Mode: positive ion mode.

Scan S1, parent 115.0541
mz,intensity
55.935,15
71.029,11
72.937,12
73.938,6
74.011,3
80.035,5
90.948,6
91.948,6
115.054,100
Likely inorganic or metal-containing ion. This scan alone may not settle the call. Elutes at 265 s.

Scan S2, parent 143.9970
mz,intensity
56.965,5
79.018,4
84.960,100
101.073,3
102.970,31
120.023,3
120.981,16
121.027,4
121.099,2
Likely inorganic or metal-containing ion. Elutes at 252 s.

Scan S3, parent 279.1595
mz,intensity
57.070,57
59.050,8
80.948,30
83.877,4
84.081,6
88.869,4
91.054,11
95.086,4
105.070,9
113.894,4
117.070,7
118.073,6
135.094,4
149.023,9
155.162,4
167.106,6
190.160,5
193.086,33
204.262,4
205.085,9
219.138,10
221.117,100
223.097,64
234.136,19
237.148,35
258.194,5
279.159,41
Likely formula C16H22O4 ([M+H]+, ion C16H23O4+). Elutes at 276 s.
Fragment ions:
279.159 C16H23O4+ (precursor)
237.148 C14H21O3+ loss of C2H2O
223.097 C12H15O4+ loss of C4H8
221.117 C13H17O3+ loss of C3H6O
219.138 C14H19O2+ loss of C2H4O2
205.085 C12H13O3+ loss of C4H10O
193.086 C11H13O3+ loss of C5H10O
167.106 C10H15O2+
149.023 C8H5O3+
117.070 C9H9+
105.070 C8H9+
95.086 C7H11+
91.054 C7H7+
59.050 C3H7O+
57.070 C4H9+

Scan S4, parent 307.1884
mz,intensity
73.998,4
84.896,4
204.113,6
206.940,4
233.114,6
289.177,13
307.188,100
Ion formula probably C16H28NaO4+. This scan alone may not settle the call. Elutes at 315 s.
Fragment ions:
307.188 C16H28NaO4+ (precursor)
289.177 C16H26NaO3+ loss of H2O
233.114 C12H18NaO3+ loss of C4H10O

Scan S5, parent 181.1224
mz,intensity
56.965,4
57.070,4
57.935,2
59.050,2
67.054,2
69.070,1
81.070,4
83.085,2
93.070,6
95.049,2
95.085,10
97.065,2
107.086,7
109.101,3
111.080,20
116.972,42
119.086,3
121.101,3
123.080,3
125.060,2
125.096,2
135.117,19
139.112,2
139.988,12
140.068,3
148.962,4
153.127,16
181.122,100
Ion formula C11H17O2+; adduct and structure open. Elutes at 318 s.
Fragment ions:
181.122 C11H17O2+ (precursor)
153.127 C10H17O+ loss of CO
139.112 C9H15O+ loss of C2H2O
135.117 C10H15+ loss of CH2O2
125.096 C8H13O+ loss of C3H4O
125.060 C7H9O2+ loss of C4H8
123.080 C8H11O+ loss of C3H6O
121.101 C9H13+ loss of C2H4O2
119.086 C9H11+ loss of C2H6O2
111.080 C7H11O+ loss of C4H6O
109.101 C8H13+ loss of C3H4O2
107.086 C8H11+ loss of C3H6O2
97.065 C6H9O+ loss of C5H8O
95.085 C7H11+ loss of C4H6O2
95.049 C6H7O+ loss of C5H10O
93.070 C7H9+ loss of C4H8O2
83.085 C6H11+ loss of C5H6O2
81.070 C6H9+
67.054 C5H7+
59.050 C3H7O+
57.070 C4H9+

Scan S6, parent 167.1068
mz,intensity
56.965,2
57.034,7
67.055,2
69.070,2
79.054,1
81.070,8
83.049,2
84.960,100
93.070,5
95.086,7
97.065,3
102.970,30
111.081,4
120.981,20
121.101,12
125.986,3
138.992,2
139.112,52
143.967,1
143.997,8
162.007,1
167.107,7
Ion formula C10H15O2+; adduct and structure open. Some main peaks are unassigned, so the spectrum may be mixed. Elutes at 323 s.

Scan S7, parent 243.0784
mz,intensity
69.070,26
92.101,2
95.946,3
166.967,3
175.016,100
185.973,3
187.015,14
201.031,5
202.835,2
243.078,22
Likely formula C11H15O4P ([M+H]+, ion C11H16O4P+). Class: Organic phosphoric acids and derivatives. Elutes at 258 s.
Fragment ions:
243.078 C11H16O4P+ (precursor)
201.031 C8H10O4P+ loss of C3H6
187.015 C7H8O4P+ loss of C4H8
175.016 C6H8O4P+ loss of C5H8
69.070 C5H9+
Ranked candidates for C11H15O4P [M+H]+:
CC1(C)COP(=O)(Oc2ccccc2)OC1 (49%)
CC1(C)CCOP(=O)(Oc2ccccc2)O1 (8%)
CC1CC(C)OP(=O)(Oc2ccccc2)O1 (3%)
none of these (40%)

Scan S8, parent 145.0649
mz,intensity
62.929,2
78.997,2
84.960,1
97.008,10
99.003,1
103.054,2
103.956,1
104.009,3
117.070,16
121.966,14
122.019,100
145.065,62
Ion formula probably C10H9O+. This ion alone may not settle the call. Some main peaks are unassigned, so the spectrum may be mixed. Elutes at 261 s.

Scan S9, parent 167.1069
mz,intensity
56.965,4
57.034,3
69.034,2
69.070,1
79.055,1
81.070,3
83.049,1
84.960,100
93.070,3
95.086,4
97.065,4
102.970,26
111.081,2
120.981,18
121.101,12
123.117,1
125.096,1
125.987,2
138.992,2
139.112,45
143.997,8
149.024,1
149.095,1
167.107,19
Ion formula probably C10H15O2+. Some main peaks are unassigned, so the spectrum may be mixed. Elutes at 252 s.

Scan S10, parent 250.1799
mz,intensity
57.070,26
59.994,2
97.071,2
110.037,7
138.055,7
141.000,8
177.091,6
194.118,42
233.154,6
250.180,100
[M+H]+ of C15H23NO2; best candidate, uncertain: 3,5-ditert-butyl-4-hydroxybenzamide, CC(C)(C)c1cc(C(N)=O)cc(C(C)(C)C)c1O. Class: Benzene and substituted derivatives. Elutes at 299 s.
Fragment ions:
250.180 C15H24NO2+ (precursor)
233.154 C15H21O2+ loss of NH3
194.118 C11H16NO2+ loss of C4H8
177.091 C11H13O2+ loss of C4H11N
138.055 C7H8NO2+
110.037 C6H6O2+•
57.070 C4H9+
Ranked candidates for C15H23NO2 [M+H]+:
3,5-ditert-butyl-4-hydroxybenzamide, CC(C)(C)c1cc(C(N)=O)cc(C(C)(C)C)c1O (60%)
2,3-ditert-butyl-4-hydroxybenzamide, CC(C)(C)c1c(O)ccc(C(N)=O)c1C(C)(C)C (4%)
none of these (36%)

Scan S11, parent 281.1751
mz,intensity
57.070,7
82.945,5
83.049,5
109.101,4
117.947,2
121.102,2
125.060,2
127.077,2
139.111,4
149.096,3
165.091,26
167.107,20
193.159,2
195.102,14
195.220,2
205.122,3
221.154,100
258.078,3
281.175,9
Likely formula C16H24O4 ([M+H]+, ion C16H25O4+). Elutes at 297 s.
Fragment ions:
281.175 C16H25O4+ (precursor)
221.154 C14H21O2+ loss of C2H4O2
195.102 C11H15O3+ loss of C5H10O
167.107 C10H15O2+
165.091 C10H13O2+
109.101 C8H13+
83.049 C5H7O+
57.070 C4H9+

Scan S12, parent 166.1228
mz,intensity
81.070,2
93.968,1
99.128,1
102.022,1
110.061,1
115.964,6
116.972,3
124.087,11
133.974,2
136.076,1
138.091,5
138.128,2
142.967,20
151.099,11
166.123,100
Ion formula probably C10H16NO+. Elutes at 324 s.

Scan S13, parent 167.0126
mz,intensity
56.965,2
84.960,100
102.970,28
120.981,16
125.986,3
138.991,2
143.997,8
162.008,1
Likely inorganic or metal-containing ion. Elutes at 265 s.

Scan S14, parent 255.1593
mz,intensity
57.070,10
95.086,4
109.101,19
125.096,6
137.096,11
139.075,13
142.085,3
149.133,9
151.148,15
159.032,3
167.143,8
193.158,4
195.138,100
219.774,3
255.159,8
Likely formula C14H22O4 ([M+H]+, ion C14H23O4+). Elutes at 287 s.
Fragment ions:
255.159 C14H23O4+ (precursor)
195.138 C12H19O2+ loss of C2H4O2
167.143 C11H19O+ loss of C3H4O3
151.148 C11H19+
149.133 C11H17+
139.075 C8H11O2+
137.096 C9H13O+
125.096 C8H13O+
109.101 C8H13+
95.086 C7H11+
57.070 C4H9+

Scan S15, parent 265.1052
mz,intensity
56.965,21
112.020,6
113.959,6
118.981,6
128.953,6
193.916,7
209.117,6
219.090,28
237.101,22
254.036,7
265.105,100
Ion formula probably C12H18NaO5+. This scan alone may not settle the call. Elutes at 280 s.

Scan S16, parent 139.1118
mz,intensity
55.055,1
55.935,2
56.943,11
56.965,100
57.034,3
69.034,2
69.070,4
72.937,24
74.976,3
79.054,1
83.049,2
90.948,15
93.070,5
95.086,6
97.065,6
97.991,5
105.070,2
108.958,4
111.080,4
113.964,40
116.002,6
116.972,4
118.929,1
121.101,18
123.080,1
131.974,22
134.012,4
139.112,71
Ion formula C9H15O+; adduct and structure open. Some main peaks are unassigned, so the spectrum may be mixed. Elutes at 325 s.

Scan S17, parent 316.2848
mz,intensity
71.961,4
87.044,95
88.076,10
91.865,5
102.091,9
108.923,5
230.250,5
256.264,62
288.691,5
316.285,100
Tentatively 2-[dodecyl(2-hydroxyethyl)amino]ethyl acetate, CCCCCCCCCCCCN(CCO)CCOC(C)=O or a related isomer (C18H37NO3, [M+H]+). Elutes at 325 s.
Fragment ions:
316.285 C18H38NO3+ (precursor)
256.264 C16H34NO+ loss of C2H4O2
102.091 C5H12NO+
88.076 C4H10NO+
87.044 C4H7O2+
Ranked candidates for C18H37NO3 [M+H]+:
2-[dodecyl(2-hydroxyethyl)amino]ethyl acetate, CCCCCCCCCCCCN(CCO)CCOC(C)=O (35%)
none of these (65%)

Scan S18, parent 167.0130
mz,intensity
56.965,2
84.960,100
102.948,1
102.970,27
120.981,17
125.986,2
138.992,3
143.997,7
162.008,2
Likely inorganic or metal-containing ion. Elutes at 314 s.

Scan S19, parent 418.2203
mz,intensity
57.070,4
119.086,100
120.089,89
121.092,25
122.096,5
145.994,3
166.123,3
Ion formula probably C21H33NNaO6+. This ion alone may not settle the call. Some main peaks are unassigned, so the spectrum may be mixed. Elutes at 335 s.

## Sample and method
Source given for the study: environmental samples
Instrument: Q Exactive
Preparation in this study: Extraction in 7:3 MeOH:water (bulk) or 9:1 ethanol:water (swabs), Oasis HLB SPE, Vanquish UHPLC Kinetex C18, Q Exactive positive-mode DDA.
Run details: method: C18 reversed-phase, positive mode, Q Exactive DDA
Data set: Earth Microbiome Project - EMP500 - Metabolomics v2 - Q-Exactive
